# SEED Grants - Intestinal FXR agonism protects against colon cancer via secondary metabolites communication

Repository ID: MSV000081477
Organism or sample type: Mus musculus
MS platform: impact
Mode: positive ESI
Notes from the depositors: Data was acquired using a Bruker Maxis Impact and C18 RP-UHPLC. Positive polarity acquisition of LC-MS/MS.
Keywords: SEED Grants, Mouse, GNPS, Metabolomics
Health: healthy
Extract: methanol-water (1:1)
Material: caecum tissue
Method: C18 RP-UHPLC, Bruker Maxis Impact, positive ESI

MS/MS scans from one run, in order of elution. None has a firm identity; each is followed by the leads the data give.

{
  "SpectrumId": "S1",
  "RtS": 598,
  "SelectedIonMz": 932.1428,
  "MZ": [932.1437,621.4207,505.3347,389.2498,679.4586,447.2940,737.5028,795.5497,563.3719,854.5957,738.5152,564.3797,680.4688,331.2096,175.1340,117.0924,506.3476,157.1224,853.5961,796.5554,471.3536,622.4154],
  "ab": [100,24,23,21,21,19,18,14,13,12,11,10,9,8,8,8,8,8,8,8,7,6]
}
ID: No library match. No formula scored well. Low-mass fragments fit 157.1224 C9H17O2+.

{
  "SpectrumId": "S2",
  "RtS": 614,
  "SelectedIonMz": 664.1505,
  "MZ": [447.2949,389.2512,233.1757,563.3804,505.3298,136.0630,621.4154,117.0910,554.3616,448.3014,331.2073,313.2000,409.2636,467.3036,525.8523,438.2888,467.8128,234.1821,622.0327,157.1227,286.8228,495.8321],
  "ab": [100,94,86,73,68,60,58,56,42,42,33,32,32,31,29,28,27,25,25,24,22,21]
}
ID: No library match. No formula scored well. Low-mass fragments fit 157.1227 C9H17O2+, 117.0910 C6H13O2+.

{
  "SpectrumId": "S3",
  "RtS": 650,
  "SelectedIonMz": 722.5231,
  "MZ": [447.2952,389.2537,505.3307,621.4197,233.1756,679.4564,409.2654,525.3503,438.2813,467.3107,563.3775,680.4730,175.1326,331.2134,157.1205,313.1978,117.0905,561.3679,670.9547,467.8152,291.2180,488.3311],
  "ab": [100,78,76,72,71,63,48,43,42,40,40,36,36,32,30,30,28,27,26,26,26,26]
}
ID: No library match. No formula scored well.
